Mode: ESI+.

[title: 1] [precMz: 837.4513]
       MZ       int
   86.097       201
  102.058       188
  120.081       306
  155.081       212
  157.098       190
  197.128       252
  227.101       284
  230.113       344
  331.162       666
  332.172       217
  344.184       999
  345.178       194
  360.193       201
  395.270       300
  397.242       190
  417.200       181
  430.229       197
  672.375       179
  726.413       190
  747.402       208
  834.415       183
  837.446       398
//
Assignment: Fragments with one fitting formula: 120.081 C8H10N+, 86.097 C5H12N+. No confident formula. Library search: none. RT = 199 s

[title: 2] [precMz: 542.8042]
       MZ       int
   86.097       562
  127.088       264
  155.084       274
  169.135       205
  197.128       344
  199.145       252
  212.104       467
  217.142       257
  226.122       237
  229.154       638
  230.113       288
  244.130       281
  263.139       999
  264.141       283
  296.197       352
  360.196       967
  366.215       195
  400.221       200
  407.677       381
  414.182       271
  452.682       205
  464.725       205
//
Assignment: Fragments with one fitting formula: 86.097 C5H12N+. No confident formula. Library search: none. RT = 182 s

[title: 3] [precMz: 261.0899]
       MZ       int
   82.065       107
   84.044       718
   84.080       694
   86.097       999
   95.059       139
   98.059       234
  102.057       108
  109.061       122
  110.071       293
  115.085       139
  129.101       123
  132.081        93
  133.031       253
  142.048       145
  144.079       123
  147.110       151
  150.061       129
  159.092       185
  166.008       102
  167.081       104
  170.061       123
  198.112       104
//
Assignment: Tentatively PyroGlu-Met, CSCCC(NC(=O)C1CCC(=O)N1)C(=O)O or a related isomer (C10H16N2O4S, [M+H]+). This scan alone may not settle the call. RT = 135 s.
Annotated peaks: 82.065 = C5H8N+; 84.044 = C4H6NO+; 84.080 = C5H10N+; 86.097 = C5H12N+; 109.061 = C2H9N2O3+; 129.101 = C6H13N2O+; 132.081 = C9H10N+; 133.031 = C5H9O2S+; 159.092 = C10H11N2+; 166.008 = C8H6O2S+•; 167.081 = C8H11N2O2+; 198.112 = C10H16NO3+
Candidates for C10H16N2O4S [M+H]+, with the chance of each: 11% PyroGlu-Met, CSCCC(NC(=O)C1CCC(=O)N1)C(=O)O; 89% something else

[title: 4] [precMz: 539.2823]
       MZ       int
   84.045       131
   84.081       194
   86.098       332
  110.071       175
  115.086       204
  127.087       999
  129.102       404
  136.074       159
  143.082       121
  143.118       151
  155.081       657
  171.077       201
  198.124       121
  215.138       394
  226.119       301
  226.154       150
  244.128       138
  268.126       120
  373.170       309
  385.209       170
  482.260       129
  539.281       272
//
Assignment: C24H39N6O8+; most likely C24H38N6O8 as [M+H]+. No structure assigned. RT = 142 s.
Annotated peaks: 84.045 = C4H6NO+; 84.081 = C5H10N+; 110.071 = C5H8N3+; 115.086 = C5H11N2O+; 127.087 = C6H11N2O+; 129.102 = C6H13N2O+; 136.074 = C6H8N4+•; 143.082 = C6H11N2O2+; 143.118 = C7H15N2O+; 155.081 = C7H11N2O2+; 171.077 = C7H11N2O3+; 198.124 = C9H16N3O2+; 215.138 = C10H19N2O3+; 226.119 = C10H16N3O3+; 226.154 = C11H20N3O2+; 373.170 = C15H25N4O7+; 385.209 = C17H29N4O6+; 482.260 = C22H36N5O7+; 539.281 = precursor
Candidates for C24H38N6O8 [M+H]+, with the chance of each: 12% CC(C)C(NC(=O)C1CCCN1C(=O)CNC(=O)C1CC(O)CN1C(=O)C1CCCN1C(=O)CN)C(=O)O (in silico); 88% something else

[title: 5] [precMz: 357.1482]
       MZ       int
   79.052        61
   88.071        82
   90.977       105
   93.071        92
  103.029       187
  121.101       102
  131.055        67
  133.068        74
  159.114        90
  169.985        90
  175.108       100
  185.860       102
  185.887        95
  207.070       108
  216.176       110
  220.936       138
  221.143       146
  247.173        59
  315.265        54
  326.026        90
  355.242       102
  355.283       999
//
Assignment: Fragments with one fitting formula: 121.101 C9H13+, 93.071 C7H9+. No confident formula. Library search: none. RT = 409 s

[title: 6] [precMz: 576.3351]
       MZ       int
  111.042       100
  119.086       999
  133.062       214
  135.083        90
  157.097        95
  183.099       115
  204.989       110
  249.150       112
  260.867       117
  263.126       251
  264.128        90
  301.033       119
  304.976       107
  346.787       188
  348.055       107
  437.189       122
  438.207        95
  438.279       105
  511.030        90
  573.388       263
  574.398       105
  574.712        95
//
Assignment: Fragments with one fitting formula: 119.086 C9H11+. No confident formula. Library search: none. RT = 415 s

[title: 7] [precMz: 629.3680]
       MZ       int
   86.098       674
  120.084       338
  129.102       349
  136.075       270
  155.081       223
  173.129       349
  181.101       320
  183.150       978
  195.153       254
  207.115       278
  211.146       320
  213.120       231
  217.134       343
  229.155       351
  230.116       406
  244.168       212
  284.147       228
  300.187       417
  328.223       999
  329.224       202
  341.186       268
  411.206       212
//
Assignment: Tentative composition C32H49N6O7+. This scan alone may not settle the call. RT = 182 s.
Annotated peaks: 129.102 = C6H13N2O+; 136.075 = C6H8N4+•; 155.081 = C7H11N2O2+; 173.129 = C8H17N2O2+; 181.101 = C14H13+; 183.150 = C10H19N2O+; 213.120 = C5H17N4O5+; 217.134 = C13H17N2O+; 229.155 = C11H21N2O3+; 284.147 = C12H20N4O4+•; 300.187 = C9H26N5O6+; 328.223 = C16H30N3O4+; 341.186 = C20H25N2O3+; 411.206 = C24H29NO5+•
Candidates for C32H48N6O7 [M+H]+, with the chance of each: 9% CCC(C)C(NC(=O)C1CCCN1C(=O)C(Cc1ccccc1)NC(=O)C1CCCN1C(=O)CN)C(=O)NC(C(=O)O)C(C)C; 4% CCC(C)C(NC(=O)C(NC(=O)C1CCCN1C(=O)C(Cc1ccccc1)NC(=O)C1CCCN1C(=O)CN)C(C)C)C(=O)O; 87% something else

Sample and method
Acquired on: maXis
Preparation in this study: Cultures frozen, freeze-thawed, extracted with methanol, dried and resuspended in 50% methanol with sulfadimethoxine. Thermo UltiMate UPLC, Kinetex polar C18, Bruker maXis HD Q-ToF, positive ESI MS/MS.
Run details: time: 72 h anaerobic incubation; extract: methanol; run type: medium control; strain: Propionibacterium acnes HL053PA1; method: polar C18 reverse phase, positive ESI, maXis Q-ToF; medium: reinforced clostridial medium with bile salts
Data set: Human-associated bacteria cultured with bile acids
